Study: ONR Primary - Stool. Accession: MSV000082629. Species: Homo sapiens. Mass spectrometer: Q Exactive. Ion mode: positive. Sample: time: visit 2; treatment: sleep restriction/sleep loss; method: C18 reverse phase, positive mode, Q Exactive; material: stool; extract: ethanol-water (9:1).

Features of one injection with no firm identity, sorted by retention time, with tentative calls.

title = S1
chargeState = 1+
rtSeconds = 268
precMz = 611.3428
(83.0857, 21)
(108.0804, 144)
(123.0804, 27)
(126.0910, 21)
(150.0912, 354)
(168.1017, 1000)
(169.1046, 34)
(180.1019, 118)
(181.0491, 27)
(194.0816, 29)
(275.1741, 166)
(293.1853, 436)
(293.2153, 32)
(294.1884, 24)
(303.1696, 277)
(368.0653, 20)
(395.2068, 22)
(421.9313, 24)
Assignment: Best ion formula, uncertain: C33H47N4O7+.
Peak formulas, by exact mass: m/z 108.0804 C7H10N+; m/z 150.0912 C9H12NO+; m/z 168.1017 C9H14NO2+; m/z 180.1019 C10H14NO2+; m/z 293.1853 C16H25N2O3+; m/z 303.1696 C17H23N2O3+

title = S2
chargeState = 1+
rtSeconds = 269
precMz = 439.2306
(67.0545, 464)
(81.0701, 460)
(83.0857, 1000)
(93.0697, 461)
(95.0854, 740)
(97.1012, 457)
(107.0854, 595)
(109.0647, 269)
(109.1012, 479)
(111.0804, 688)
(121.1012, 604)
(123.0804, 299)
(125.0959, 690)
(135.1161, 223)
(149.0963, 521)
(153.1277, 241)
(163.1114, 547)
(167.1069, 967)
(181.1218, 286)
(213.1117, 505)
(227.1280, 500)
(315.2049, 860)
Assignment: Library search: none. Formula: undetermined. Fragments with one fitting formula: 167.1069 C10H15O2+, 163.1114 C11H15O+, 153.1277 C10H17O+, 149.0963 C10H13O+, 125.0959 C8H13O+, 123.0804 C8H11O+, 121.1012 C9H13+, 111.0804 C7H11O+, 109.1012 C8H13+, 109.0647 C7H9O+, 107.0854 C8H11+, 97.1012 C7H13+, 95.0854 C7H11+, 93.0697 C7H9+, 83.0857 C6H11+, 81.0701 C6H9+, 67.0545 C5H7+.

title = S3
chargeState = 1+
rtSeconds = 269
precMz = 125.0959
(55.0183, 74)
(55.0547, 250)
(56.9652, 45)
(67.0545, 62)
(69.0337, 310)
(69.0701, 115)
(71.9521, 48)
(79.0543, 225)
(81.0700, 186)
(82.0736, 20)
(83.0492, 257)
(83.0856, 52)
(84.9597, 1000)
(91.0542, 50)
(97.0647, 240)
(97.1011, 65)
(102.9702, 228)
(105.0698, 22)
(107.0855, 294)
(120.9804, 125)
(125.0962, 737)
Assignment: C8H13O+; most likely C8H12O as [M+H]+. No structure assigned.
Peak formulas, by exact mass: m/z 55.0183 C3H3O+ (C5H10 lost); m/z 55.0547 C4H7+ (C4H6O lost); m/z 67.0545 C5H7+ (C3H6O lost); m/z 69.0337 C4H5O+ (C4H8 lost); m/z 69.0701 C5H9+ (C3H4O lost); m/z 79.0543 C6H7+ (C2H6O lost); m/z 81.0700 C6H9+ (C2H4O lost); m/z 83.0492 C5H7O+ (C3H6 lost); m/z 83.0856 C6H11+ (C2H2O lost); m/z 91.0542 C7H7+ (CH6O lost); m/z 97.0647 C6H9O+ (C2H4 lost); m/z 97.1011 C7H13+ (CO lost); m/z 107.0855 C8H11+ (H2O lost); m/z 125.0962 precursor
Candidates for C8H12O [M+H]+, with the chance of each: 7% 3,5-Dimethyl-2-cyclohexen-1-one, CC1=CC(=O)CC(C)C1; 6% 3,4-dimethylcyclohex-2-en-1-one, CC1=CC(=O)CCC1C; 5% 2,5-dimethylcyclohex-2-en-1-one, CC1=CCC(C)CC1=O; 82% not listed

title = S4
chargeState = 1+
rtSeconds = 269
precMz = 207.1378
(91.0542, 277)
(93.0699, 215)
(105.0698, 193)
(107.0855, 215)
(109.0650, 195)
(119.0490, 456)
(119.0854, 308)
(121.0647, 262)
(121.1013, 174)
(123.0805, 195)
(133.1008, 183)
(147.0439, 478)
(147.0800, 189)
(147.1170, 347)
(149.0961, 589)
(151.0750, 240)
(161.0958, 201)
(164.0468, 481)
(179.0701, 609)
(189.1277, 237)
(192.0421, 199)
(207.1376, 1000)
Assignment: Composition C13H19O2+; not identified further.
Peak formulas, by exact mass: m/z 91.0542 C7H7+ (C6H12O2 lost); m/z 93.0699 C7H9+ (C6H10O2 lost); m/z 105.0698 C8H9+ (C5H10O2 lost); m/z 107.0855 C8H11+ (C5H8O2 lost); m/z 109.0650 C7H9O+ (C6H10O lost); m/z 119.0490 C8H7O+ (C5H12O lost); m/z 119.0854 C9H11+ (C4H8O2 lost); m/z 121.0647 C8H9O+ (C5H10O lost); m/z 121.1013 C9H13+ (C4H6O2 lost); m/z 123.0805 C8H11O+ (C5H8O lost); m/z 133.1008 C10H13+ (C3H6O2 lost); m/z 147.0800 C10H11O+ (C3H8O lost); m/z 147.1170 C11H15+ (C2H4O2 lost); m/z 149.0961 C10H13O+ (C3H6O lost); m/z 151.0750 C9H11O2+ (C4H8 lost); m/z 161.0958 C11H13O+ (C2H6O lost); m/z 189.1277 C13H17O+ (H2O lost); m/z 207.1376 precursor

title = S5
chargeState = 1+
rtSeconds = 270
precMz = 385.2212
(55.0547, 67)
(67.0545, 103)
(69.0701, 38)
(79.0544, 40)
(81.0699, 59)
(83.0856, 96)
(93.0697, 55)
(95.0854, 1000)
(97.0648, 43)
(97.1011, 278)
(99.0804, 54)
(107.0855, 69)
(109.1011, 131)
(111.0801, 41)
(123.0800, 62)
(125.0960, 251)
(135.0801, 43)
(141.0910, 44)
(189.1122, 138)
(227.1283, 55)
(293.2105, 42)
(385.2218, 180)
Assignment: Best ion formula, uncertain: C20H33O7+. This scan alone may not settle the call.
Peak formulas, by exact mass: m/z 55.0547 C4H7+; m/z 67.0545 C5H7+; m/z 81.0699 C6H9+; m/z 83.0856 C6H11+; m/z 93.0697 C7H9+; m/z 95.0854 C7H11+; m/z 97.0648 C6H9O+; m/z 97.1011 C7H13+; m/z 99.0804 C6H11O+; m/z 107.0855 C8H11+; m/z 109.1011 C8H13+; m/z 111.0801 C7H11O+; m/z 123.0800 C8H11O+; m/z 125.0960 C8H13O+; m/z 135.0801 C9H11O+; m/z 141.0910 C8H13O2+; m/z 189.1122 C9H17O4+ (C11H16O3 lost); m/z 227.1283 C12H19O4+ (C8H14O3 lost); m/z 293.2105 C18H29O3+ (C2H4O4 lost); m/z 385.2218 precursor

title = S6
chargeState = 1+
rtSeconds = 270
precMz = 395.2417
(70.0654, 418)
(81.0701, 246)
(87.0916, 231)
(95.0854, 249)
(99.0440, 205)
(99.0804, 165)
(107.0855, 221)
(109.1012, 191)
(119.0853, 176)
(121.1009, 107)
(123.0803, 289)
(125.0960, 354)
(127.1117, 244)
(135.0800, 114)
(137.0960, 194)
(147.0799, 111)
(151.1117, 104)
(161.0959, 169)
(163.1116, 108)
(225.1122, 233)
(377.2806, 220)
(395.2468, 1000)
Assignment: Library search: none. Formula: undetermined. Fragments with one fitting formula: 163.1116 C11H15O+, 151.1117 C10H15O+, 137.0960 C9H13O+, 135.0800 C9H11O+, 127.1117 C8H15O+, 125.0960 C8H13O+, 123.0803 C8H11O+, 121.1009 C9H13+, 119.0853 C9H11+, 109.1012 C8H13+, 107.0855 C8H11+, 99.0804 C6H11O+, 99.0440 C5H7O2+, 95.0854 C7H11+, 87.0916 C4H11N2+, 81.0701 C6H9+, 70.0654 C4H8N+. Often a marker: 70.0654 (proline immonium); isomers are possible.

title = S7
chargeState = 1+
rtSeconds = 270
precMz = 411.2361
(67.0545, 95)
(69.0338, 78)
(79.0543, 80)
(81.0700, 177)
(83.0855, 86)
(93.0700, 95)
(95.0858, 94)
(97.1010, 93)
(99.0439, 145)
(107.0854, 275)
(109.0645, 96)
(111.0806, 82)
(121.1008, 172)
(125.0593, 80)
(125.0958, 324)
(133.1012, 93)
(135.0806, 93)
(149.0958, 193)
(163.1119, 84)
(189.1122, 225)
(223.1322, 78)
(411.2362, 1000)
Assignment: Best ion formula, uncertain: C22H35O7+. This ion alone may not settle the call.
Peak formulas, by exact mass: m/z 67.0545 C5H7+; m/z 69.0338 C4H5O+; m/z 79.0543 C6H7+; m/z 81.0700 C6H9+; m/z 83.0855 C6H11+; m/z 93.0700 C7H9+; m/z 95.0858 C7H11+; m/z 97.1010 C7H13+; m/z 99.0439 C5H7O2+; m/z 107.0854 C8H11+; m/z 109.0645 C7H9O+; m/z 111.0806 C7H11O+; m/z 121.1008 C9H13+; m/z 125.0593 C7H9O2+; m/z 125.0958 C8H13O+; m/z 133.1012 C10H13+; m/z 135.0806 C9H11O+; m/z 149.0958 C10H13O+; m/z 163.1119 C11H15O+; m/z 189.1122 C9H17O4+; m/z 223.1322 C13H19O3+ (C9H16O4 lost); m/z 411.2362 precursor

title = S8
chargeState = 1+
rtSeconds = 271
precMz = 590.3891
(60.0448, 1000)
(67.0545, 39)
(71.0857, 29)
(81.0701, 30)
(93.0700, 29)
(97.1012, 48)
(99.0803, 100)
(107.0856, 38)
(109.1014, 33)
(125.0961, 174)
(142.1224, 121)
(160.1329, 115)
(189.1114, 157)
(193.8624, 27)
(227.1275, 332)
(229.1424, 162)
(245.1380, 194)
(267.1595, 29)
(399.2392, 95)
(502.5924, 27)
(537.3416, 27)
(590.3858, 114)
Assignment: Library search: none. Formula: undetermined. Fragments with one fitting formula: 160.1329 C8H18NO2+, 142.1224 C8H16NO+, 125.0961 C8H13O+, 99.0803 C6H11O+, 60.0448 C2H6NO+.

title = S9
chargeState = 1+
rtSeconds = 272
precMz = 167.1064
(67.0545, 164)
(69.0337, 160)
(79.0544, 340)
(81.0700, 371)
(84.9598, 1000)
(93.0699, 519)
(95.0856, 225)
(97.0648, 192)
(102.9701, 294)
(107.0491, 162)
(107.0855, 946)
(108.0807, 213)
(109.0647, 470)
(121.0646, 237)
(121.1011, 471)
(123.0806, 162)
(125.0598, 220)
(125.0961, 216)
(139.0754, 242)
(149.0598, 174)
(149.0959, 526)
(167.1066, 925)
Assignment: Composition C10H15O2+; not identified further.
Peak formulas, by exact mass: m/z 67.0545 C5H7+ (C5H8O2 lost); m/z 69.0337 C4H5O+ (C6H10O lost); m/z 79.0544 C6H7+ (C4H8O2 lost); m/z 81.0700 C6H9+ (C4H6O2 lost); m/z 93.0699 C7H9+ (C3H6O2 lost); m/z 95.0856 C7H11+ (C3H4O2 lost); m/z 97.0648 C6H9O+ (C4H6O lost); m/z 107.0491 C7H7O+ (C3H8O lost); m/z 107.0855 C8H11+ (C2H4O2 lost); m/z 109.0647 C7H9O+ (C3H6O lost); m/z 121.0646 C8H9O+ (C2H6O lost); m/z 121.1011 C9H13+ (CH2O2 lost); m/z 123.0806 C8H11O+ (C2H4O lost); m/z 125.0598 C7H9O2+ (C3H6 lost); m/z 125.0961 C8H13O+ (C2H2O lost); m/z 139.0754 C8H11O2+ (C2H4 lost); m/z 149.0959 C10H13O+ (H2O lost); m/z 167.1066 precursor

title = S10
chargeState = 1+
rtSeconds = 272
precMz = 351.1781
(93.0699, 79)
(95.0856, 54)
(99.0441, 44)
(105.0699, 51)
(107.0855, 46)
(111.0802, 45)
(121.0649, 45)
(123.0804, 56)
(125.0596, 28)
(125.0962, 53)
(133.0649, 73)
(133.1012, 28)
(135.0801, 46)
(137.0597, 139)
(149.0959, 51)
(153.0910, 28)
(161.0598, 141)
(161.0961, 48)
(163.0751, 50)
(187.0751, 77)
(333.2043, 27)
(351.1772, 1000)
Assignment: Best ion formula, uncertain: C17H28NaO6+. This ion alone may not settle the call.
Peak formulas, by exact mass: m/z 93.0699 C7H9+; m/z 95.0856 C7H11+; m/z 99.0441 C5H7O2+; m/z 105.0699 C8H9+; m/z 107.0855 C8H11+; m/z 111.0802 C7H11O+; m/z 121.0649 C8H9O+; m/z 123.0804 C8H11O+; m/z 125.0596 C7H9O2+; m/z 125.0962 C8H13O+; m/z 133.0649 C9H9O+; m/z 133.1012 C10H13+; m/z 135.0801 C9H11O+; m/z 137.0597 C8H9O2+; m/z 149.0959 C10H13O+; m/z 153.0910 C9H13O2+ (C8H15NaO4 lost); m/z 161.0598 C10H9O2+ (C7H19NaO4 lost); m/z 161.0961 C11H13O+ (C6H15NaO5 lost); m/z 163.0751 C10H11O2+ (C7H17NaO4 lost); m/z 187.0751 C12H11O2+ (C5H17NaO4 lost); m/z 351.1772 precursor

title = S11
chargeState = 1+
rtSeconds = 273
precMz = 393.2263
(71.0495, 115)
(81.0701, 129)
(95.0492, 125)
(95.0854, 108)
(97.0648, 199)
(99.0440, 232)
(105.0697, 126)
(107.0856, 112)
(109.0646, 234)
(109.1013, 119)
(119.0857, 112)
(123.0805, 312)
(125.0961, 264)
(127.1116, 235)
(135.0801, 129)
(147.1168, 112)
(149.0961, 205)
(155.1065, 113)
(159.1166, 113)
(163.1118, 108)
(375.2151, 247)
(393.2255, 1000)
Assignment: Tentatively Akaeolide, CCCC1C(=O)C2CCC3(C)CC(C)C(O3)C(O)C=C(C)C(=O)CC1OC2=O (C22H32O6, [M+H]+). This scan alone may not settle the call.
Peak formulas, by exact mass: m/z 71.0495 C4H7O+; m/z 81.0701 C6H9+; m/z 95.0492 C6H7O+; m/z 95.0854 C7H11+; m/z 97.0648 C6H9O+; m/z 99.0440 C5H7O2+; m/z 105.0697 C8H9+; m/z 107.0856 C8H11+; m/z 109.0646 C7H9O+; m/z 109.1013 C8H13+; m/z 119.0857 C9H11+; m/z 123.0805 C8H11O+; m/z 125.0961 C8H13O+; m/z 127.1116 C8H15O+; m/z 135.0801 C9H11O+; m/z 147.1168 C11H15+; m/z 149.0961 C10H13O+; m/z 155.1065 C9H15O2+; m/z 159.1166 C12H15+; m/z 163.1118 C11H15O+; m/z 393.2255 precursor
Candidates for C22H32O6 [M+H]+, with the chance of each: 59% Akaeolide, CCCC1C(=O)C2CCC3(C)CC(C)C(O3)C(O)C=C(C)C(=O)CC1OC2=O; 41% not listed

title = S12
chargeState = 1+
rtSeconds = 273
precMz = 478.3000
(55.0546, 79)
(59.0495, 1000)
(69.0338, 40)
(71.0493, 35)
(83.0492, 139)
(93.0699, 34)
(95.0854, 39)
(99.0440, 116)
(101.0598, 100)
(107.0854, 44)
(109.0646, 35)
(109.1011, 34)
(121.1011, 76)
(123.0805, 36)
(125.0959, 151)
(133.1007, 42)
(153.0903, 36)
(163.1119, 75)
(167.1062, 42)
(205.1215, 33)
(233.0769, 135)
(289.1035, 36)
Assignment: C23H44NO9+; most likely C23H40O9 as [M+NH4]+. No structure assigned.
Peak formulas, by exact mass: m/z 55.0546 C4H7+; m/z 59.0495 C3H7O+; m/z 69.0338 C4H5O+; m/z 83.0492 C5H7O+; m/z 99.0440 C5H7O2+; m/z 101.0598 C5H9O2+; m/z 107.0854 C8H11+; m/z 121.1011 C9H13+; m/z 125.0959 C8H13O+; m/z 133.1007 C10H13+; m/z 163.1119 C11H15O+; m/z 167.1062 C10H15O2+

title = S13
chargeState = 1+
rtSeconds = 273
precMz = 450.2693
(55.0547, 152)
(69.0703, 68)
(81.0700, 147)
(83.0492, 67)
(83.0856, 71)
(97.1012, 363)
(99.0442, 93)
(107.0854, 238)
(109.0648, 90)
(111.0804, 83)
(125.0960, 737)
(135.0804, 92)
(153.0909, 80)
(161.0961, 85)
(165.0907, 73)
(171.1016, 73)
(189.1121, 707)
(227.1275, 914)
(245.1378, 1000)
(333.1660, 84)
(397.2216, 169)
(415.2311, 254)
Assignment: Best ion formula, uncertain: C21H40NO9+.
Peak formulas, by exact mass: m/z 55.0547 C4H7+; m/z 69.0703 C5H9+; m/z 81.0700 C6H9+; m/z 83.0492 C5H7O+; m/z 83.0856 C6H11+; m/z 97.1012 C7H13+; m/z 99.0442 C5H7O2+; m/z 107.0854 C8H11+; m/z 109.0648 C7H9O+; m/z 111.0804 C7H11O+; m/z 125.0960 C8H13O+; m/z 135.0804 C9H11O+; m/z 153.0909 C9H13O2+; m/z 161.0961 C11H13O+; m/z 165.0907 C10H13O2+; m/z 171.1016 C9H15O3+; m/z 189.1121 C9H17O4+; m/z 227.1275 C12H19O4+; m/z 245.1378 C12H21O5+; m/z 397.2216 C21H33O7+ (2 H2O + NH3 lost); m/z 415.2311 C21H35O8+ (H2O + NH3 lost)

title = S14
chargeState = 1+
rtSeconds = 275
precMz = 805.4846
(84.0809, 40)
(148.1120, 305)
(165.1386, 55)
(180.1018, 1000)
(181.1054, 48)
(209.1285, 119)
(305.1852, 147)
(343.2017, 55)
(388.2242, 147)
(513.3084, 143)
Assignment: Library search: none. Formula: undetermined. Fragments with one fitting formula: 165.1386 C10H17N2+, 148.1120 C10H14N+.

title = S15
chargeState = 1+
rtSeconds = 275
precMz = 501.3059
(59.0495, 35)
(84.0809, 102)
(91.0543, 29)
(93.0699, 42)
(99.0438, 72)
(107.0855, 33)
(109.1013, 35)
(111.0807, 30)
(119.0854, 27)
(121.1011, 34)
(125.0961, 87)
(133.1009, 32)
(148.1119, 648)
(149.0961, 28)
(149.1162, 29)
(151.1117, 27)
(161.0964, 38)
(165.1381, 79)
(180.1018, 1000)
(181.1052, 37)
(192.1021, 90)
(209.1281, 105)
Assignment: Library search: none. Tentative formulas, best first: C27H41N4O5+ 0.27. Fragments with one fitting formula: 165.1381 C10H17N2+, 148.1119 C10H14N+, 125.0961 C8H13O+, 99.0438 C5H7O2+, 84.0809 C5H10N+.

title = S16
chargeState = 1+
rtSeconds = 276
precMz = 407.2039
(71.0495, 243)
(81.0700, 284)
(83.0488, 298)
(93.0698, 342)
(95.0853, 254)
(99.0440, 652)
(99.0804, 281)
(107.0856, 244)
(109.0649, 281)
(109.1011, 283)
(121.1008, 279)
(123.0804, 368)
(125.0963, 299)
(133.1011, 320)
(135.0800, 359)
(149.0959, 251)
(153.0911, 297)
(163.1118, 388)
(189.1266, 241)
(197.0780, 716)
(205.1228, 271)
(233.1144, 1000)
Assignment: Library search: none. Tentative formulas, best first: C20H32NaO7+ 0.18. Fragments with one fitting formula: 163.1118 C11H15O+, 153.0911 C9H13O2+, 149.0959 C10H13O+, 135.0800 C9H11O+, 133.1011 C10H13+, 125.0963 C8H13O+, 123.0804 C8H11O+, 121.1008 C9H13+, 109.1011 C8H13+, 109.0649 C7H9O+, 107.0856 C8H11+, 99.0804 C6H11O+, 99.0440 C5H7O2+, 95.0853 C7H11+, 93.0698 C7H9+, 83.0488 C5H7O+, 81.0700 C6H9+, 71.0495 C4H7O+.

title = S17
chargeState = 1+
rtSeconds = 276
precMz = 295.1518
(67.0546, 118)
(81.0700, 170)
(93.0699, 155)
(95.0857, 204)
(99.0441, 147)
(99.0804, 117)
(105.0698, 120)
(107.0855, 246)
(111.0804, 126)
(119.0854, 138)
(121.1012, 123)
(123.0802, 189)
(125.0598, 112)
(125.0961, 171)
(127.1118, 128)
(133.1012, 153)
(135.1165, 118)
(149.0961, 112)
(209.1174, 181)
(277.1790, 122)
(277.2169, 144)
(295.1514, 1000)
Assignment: Best ion formula, uncertain: C14H24NaO5+. This ion alone may not settle the call.
Peak formulas, by exact mass: m/z 67.0546 C5H7+; m/z 81.0700 C6H9+; m/z 93.0699 C7H9+; m/z 95.0857 C7H11+; m/z 99.0441 C5H7O2+ (C9H17NaO3 lost); m/z 99.0804 C6H11O+ (C8H13NaO4 lost); m/z 105.0698 C8H9+ (C6H15NaO5 lost); m/z 107.0855 C8H11+ (C6H13NaO5 lost); m/z 111.0804 C7H11O+ (C7H13NaO4 lost); m/z 119.0854 C9H11+ (C5H13NaO5 lost); m/z 121.1012 C9H13+ (C5H11NaO5 lost); m/z 123.0802 C8H11O+ (C6H13NaO4 lost); m/z 125.0598 C7H9O2+ (C7H15NaO3 lost); m/z 125.0961 C8H13O+ (C6H11NaO4 lost); m/z 127.1118 C8H15O+ (C6H9NaO4 lost); m/z 133.1012 C10H13+ (C4H11NaO5 lost); m/z 135.1165 C10H15+ (C4H9NaO5 lost); m/z 149.0961 C10H13O+ (C4H11NaO4 lost); m/z 209.1174 C12H17O3+ (C2H7NaO2 lost); m/z 295.1514 precursor

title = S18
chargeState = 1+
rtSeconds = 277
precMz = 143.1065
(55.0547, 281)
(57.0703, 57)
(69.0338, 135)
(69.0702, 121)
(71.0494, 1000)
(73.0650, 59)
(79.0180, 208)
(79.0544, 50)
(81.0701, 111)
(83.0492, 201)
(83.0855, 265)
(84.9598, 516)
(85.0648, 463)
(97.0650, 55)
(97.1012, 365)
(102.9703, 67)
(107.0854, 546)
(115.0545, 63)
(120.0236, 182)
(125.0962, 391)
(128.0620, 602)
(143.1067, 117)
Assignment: C8H15O2+; most likely C8H14O2 as [M+H]+. No structure assigned.
Peak formulas, by exact mass: m/z 55.0547 C4H7+ (C4H8O2 lost); m/z 57.0703 C4H9+ (C4H6O2 lost); m/z 69.0338 C4H5O+ (C4H10O lost); m/z 69.0702 C5H9+ (C3H6O2 lost); m/z 71.0494 C4H7O+ (C4H8O lost); m/z 73.0650 C4H9O+ (C4H6O lost); m/z 79.0544 C6H7+ (C2H8O2 lost); m/z 81.0701 C6H9+ (C2H6O2 lost); m/z 83.0492 C5H7O+ (C3H8O lost); m/z 83.0855 C6H11+ (C2H4O2 lost); m/z 85.0648 C5H9O+ (C3H6O lost); m/z 97.0650 C6H9O+ (C2H6O lost); m/z 97.1012 C7H13+ (CH2O2 lost); m/z 107.0854 C8H11+ (2 H2O lost); m/z 125.0962 C8H13O+ (H2O lost); m/z 143.1067 precursor

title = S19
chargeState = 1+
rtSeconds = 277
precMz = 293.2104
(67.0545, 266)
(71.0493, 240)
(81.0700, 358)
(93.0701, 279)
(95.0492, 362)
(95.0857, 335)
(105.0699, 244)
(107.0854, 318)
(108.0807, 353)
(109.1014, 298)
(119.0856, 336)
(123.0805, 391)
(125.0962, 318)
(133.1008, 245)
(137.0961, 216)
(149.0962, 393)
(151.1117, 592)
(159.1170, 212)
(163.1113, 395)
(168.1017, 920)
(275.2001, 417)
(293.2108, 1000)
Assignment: Composition C18H29O3+; not identified further. Likely class: Fatty Acyls.
Peak formulas, by exact mass: m/z 67.0545 C5H7+; m/z 71.0493 C4H7O+; m/z 81.0700 C6H9+; m/z 93.0701 C7H9+; m/z 95.0492 C6H7O+ (C12H22O2 lost); m/z 95.0857 C7H11+ (C11H18O3 lost); m/z 105.0699 C8H9+ (C10H20O3 lost); m/z 107.0854 C8H11+ (C10H18O3 lost); m/z 109.1014 C8H13+ (C10H16O3 lost); m/z 119.0856 C9H11+ (C9H18O3 lost); m/z 123.0805 C8H11O+ (C10H18O2 lost); m/z 125.0962 C8H13O+ (C10H16O2 lost); m/z 133.1008 C10H13+ (C8H16O3 lost); m/z 137.0961 C9H13O+ (C9H16O2 lost); m/z 149.0962 C10H13O+ (C8H16O2 lost); m/z 151.1117 C10H15O+ (C8H14O2 lost); m/z 159.1170 C12H15+ (C6H14O3 lost); m/z 163.1113 C11H15O+ (C7H14O2 lost); m/z 275.2001 C18H27O2+ (H2O lost); m/z 293.2108 precursor

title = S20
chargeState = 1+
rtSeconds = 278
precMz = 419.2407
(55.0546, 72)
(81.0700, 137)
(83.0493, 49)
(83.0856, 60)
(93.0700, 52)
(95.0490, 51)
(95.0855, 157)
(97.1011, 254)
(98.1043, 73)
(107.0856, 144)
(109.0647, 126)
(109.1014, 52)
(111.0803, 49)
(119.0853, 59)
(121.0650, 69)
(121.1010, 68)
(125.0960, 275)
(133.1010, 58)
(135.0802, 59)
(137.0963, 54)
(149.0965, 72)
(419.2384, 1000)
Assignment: Best ion formula, uncertain: C22H36NaO6+.
Peak formulas, by exact mass: m/z 55.0546 C4H7+; m/z 81.0700 C6H9+; m/z 83.0493 C5H7O+; m/z 83.0856 C6H11+; m/z 93.0700 C7H9+; m/z 95.0490 C6H7O+; m/z 95.0855 C7H11+; m/z 97.1011 C7H13+; m/z 107.0856 C8H11+; m/z 109.0647 C7H9O+; m/z 109.1014 C8H13+; m/z 111.0803 C7H11O+; m/z 119.0853 C9H11+; m/z 121.0650 C8H9O+; m/z 121.1010 C9H13+; m/z 125.0960 C8H13O+; m/z 133.1010 C10H13+; m/z 135.0802 C9H11O+; m/z 137.0963 C9H13O+; m/z 149.0965 C10H13O+; m/z 419.2384 precursor

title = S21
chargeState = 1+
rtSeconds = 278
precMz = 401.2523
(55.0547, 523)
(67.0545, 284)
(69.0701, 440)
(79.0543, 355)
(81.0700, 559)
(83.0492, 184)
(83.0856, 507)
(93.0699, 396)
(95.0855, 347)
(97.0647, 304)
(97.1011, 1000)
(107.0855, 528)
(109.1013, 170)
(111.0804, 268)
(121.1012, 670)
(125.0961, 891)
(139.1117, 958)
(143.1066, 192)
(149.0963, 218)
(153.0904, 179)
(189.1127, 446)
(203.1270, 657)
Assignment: C21H37O7+; most likely C21H36O7 as [M+H]+. No structure assigned. This scan alone may not settle the call.
Peak formulas, by exact mass: m/z 55.0547 C4H7+; m/z 67.0545 C5H7+; m/z 69.0701 C5H9+; m/z 79.0543 C6H7+; m/z 81.0700 C6H9+; m/z 83.0492 C5H7O+; m/z 83.0856 C6H11+; m/z 93.0699 C7H9+; m/z 95.0855 C7H11+; m/z 97.0647 C6H9O+; m/z 97.1011 C7H13+; m/z 107.0855 C8H11+; m/z 109.1013 C8H13+; m/z 111.0804 C7H11O+; m/z 121.1012 C9H13+; m/z 125.0961 C8H13O+; m/z 139.1117 C9H15O+; m/z 143.1066 C8H15O2+; m/z 149.0963 C10H13O+; m/z 153.0904 C9H13O2+; m/z 189.1127 C9H17O4+; m/z 203.1270 C10H19O4+ (C11H18O3 lost)

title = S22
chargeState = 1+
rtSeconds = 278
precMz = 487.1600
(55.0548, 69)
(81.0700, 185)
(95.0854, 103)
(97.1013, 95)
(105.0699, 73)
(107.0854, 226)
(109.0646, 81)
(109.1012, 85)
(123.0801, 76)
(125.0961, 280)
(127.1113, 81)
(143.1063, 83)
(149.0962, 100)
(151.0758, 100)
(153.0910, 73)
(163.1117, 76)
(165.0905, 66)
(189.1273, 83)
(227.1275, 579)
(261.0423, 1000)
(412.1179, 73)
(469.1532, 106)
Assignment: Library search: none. Tentative formulas, best first: C26H23N4O6+ 0.33. Fragments with one fitting formula: 163.1117 C11H15O+, 151.0758 C9H11O2+, 149.0962 C10H13O+, 143.1063 C8H15O2+, 127.1113 C8H15O+, 125.0961 C8H13O+, 123.0801 C8H11O+, 109.1012 C8H13+, 109.0646 C7H9O+, 107.0854 C8H11+, 105.0699 C8H9+, 97.1013 C7H13+, 95.0854 C7H11+, 81.0700 C6H9+, 55.0548 C4H7+.
